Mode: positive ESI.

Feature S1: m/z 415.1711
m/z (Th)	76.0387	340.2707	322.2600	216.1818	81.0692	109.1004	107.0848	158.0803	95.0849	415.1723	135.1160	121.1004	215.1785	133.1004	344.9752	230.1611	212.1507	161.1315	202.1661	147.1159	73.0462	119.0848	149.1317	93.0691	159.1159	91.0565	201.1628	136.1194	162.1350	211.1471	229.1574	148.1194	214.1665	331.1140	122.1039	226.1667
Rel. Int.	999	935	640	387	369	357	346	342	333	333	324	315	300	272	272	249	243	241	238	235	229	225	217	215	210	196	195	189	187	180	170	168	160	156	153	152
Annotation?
Best ion formula, uncertain: C21H28NaO7+. RT = 767 s

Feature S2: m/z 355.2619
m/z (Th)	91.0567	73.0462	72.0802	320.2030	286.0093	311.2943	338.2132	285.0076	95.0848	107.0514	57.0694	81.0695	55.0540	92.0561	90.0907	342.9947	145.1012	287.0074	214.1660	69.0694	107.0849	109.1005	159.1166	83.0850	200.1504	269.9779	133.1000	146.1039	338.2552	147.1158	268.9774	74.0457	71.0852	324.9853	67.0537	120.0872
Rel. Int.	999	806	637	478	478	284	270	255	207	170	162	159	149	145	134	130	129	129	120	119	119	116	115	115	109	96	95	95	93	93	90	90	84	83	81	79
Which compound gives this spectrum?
The ion is C24H35O2+. This scan alone may not settle the call. Much of the strong signal is not assigned to this ion. RT = 768 s

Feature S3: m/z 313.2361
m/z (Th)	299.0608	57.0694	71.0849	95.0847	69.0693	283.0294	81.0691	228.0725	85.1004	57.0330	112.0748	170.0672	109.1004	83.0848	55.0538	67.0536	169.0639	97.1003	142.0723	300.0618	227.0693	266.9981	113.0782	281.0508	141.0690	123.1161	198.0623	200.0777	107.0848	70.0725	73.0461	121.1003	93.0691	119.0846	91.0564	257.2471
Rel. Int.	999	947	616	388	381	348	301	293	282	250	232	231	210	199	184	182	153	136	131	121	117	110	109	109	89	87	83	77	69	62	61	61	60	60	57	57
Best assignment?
Fragments with one fitting formula: 95.0847 C7H11+, 71.0849 C5H11+, 57.0694 C4H9+. RT = 768 s

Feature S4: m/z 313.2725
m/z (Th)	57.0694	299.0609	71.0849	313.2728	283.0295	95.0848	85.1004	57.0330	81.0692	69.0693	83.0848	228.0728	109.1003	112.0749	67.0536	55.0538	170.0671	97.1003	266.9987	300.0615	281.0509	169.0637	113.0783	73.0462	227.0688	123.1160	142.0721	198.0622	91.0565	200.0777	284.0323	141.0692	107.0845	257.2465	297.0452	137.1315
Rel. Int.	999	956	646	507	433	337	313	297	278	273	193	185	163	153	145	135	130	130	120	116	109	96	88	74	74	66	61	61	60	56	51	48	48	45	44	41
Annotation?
Fragments with one fitting formula: 95.0848 C7H11+, 71.0849 C5H11+, 57.0694 C4H9+. RT = 769 s

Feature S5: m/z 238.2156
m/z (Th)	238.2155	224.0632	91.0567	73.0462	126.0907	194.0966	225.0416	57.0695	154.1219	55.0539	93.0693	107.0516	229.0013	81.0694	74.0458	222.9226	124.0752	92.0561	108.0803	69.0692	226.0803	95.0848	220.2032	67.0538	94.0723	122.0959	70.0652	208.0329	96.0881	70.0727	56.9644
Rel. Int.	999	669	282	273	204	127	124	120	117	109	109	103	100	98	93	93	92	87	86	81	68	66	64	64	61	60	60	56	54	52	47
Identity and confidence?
Best ion formula, uncertain: C15H28NO+. RT = 769 s

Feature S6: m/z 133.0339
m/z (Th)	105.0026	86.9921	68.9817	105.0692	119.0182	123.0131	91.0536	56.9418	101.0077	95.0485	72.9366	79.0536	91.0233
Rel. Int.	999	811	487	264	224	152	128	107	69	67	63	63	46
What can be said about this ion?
Reads as magnesium adduct ion (MgC3H9O4+). Estimated probability 0.97. RT = 769 s

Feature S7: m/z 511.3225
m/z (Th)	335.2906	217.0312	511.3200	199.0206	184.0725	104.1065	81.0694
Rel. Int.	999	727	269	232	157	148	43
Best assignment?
Neutral losses: C6H8O6 to 335.2906. Best ion formula, uncertain: C26H48NaO8+. Estimated probability 0.65. RT = 770 s

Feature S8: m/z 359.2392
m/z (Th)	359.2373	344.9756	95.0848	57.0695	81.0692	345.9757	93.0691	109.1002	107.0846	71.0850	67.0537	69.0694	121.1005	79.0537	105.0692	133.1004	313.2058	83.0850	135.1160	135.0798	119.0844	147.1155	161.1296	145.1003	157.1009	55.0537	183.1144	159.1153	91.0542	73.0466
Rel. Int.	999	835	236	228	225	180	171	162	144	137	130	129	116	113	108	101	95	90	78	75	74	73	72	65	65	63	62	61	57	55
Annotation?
Fragments with one fitting formula: 95.0848 C7H11+, 81.0692 C6H9+, 57.0695 C4H9+. RT = 770 s

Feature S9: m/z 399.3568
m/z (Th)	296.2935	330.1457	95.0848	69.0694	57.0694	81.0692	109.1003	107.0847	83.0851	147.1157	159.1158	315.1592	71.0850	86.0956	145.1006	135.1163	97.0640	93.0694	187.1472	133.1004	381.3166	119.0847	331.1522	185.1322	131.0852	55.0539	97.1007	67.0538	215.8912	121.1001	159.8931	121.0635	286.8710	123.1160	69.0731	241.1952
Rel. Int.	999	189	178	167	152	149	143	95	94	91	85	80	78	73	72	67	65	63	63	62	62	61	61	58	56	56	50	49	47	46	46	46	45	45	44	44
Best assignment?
C23H47N2O3+; most likely C23H46N2O3 as [M+H]+. No structure assigned. Class: Carboxylic acids and derivatives. Estimated probability 0.80. RT = 771 s.
Possible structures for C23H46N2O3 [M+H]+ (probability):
  pendecamaine, CCCCCCCCCCCCCCCC(=O)NCCC[N+](C)(C)CC(=O)[O-]: 0.46
  something else: 0.54

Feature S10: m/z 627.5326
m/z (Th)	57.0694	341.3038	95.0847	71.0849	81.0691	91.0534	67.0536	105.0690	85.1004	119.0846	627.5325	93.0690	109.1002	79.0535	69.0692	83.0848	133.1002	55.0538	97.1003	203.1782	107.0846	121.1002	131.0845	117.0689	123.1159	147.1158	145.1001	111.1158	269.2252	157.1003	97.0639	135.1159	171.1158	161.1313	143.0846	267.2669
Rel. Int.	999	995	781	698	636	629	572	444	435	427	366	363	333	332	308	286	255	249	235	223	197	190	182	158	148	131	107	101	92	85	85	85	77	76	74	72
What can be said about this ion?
Best ion formula, uncertain: C41H71O4+. Estimated probability 0.51. RT = 771 s

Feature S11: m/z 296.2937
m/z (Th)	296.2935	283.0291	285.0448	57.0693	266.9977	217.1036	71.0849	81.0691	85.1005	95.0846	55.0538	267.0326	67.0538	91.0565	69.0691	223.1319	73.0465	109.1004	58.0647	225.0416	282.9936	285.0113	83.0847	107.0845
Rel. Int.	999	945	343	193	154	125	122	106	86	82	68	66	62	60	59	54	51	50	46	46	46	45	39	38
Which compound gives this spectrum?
Best ion formula, uncertain: C19H38NO+. This spectrum alone may not be enough to confirm it. Much of the strong signal is not assigned to this ion. RT = 771 s

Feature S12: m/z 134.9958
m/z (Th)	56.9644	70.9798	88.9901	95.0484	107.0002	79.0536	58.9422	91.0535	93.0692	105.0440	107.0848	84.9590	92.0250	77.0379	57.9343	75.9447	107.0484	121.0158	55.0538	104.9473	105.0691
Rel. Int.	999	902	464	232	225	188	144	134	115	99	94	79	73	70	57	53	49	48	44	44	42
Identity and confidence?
Reads as calcium adduct ion (CaC2H7O4+). Estimated probability 0.93. RT = 771 s

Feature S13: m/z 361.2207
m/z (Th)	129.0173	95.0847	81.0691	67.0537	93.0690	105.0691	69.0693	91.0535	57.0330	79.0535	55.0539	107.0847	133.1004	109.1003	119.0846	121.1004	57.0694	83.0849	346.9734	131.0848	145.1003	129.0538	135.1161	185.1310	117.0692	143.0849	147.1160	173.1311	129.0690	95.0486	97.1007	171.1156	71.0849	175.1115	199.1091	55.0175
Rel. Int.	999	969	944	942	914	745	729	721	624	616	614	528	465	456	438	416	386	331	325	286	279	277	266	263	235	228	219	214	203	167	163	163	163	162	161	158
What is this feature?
Best ion formula, uncertain: C18H33O7+. This ion alone may not settle the call. Estimated probability 0.63. RT = 772 s

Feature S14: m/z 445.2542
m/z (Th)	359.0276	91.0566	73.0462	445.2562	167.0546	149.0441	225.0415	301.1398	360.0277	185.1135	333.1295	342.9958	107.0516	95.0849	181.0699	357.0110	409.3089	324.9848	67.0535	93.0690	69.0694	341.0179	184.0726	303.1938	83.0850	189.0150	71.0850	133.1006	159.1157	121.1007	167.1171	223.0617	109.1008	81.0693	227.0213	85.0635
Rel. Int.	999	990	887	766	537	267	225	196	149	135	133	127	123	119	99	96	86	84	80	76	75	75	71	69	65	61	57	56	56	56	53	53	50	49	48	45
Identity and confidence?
Likely siloxane background ion. Estimated probability 0.95. RT = 772 s

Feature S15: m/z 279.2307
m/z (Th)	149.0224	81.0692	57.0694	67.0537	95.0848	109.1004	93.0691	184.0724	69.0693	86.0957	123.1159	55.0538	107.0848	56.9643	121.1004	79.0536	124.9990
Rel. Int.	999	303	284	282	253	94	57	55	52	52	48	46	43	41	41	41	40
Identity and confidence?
The ion is C18H31O2+. Class: Fatty Acyls. Estimated probability 1.00. RT = 772 s

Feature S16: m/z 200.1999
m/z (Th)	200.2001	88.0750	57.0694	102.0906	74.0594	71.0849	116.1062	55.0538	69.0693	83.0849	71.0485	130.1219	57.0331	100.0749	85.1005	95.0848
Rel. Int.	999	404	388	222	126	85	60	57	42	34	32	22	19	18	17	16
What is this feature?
[M+H]+ of C12H25NO; probably Dodecanamide, CCCCCCCCCCCC(N)=O or a near isomer. Class: Fatty Acyls. Estimated probability 0.76. RT = 772 s.
Possible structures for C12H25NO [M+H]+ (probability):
  Dodecanamide, CCCCCCCCCCCC(N)=O: 0.76
  something else: 0.24

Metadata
Organism: Homo sapiens
Acquired on: Orbitrap Fusion Lumos
Study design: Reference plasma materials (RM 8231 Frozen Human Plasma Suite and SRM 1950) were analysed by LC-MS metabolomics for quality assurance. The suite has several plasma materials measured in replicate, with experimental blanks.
Extract: cold ethanol protein precipitation
Material: plasma (NIST SRM 1950)
Method: C18 HSS T3, positive mode
Study: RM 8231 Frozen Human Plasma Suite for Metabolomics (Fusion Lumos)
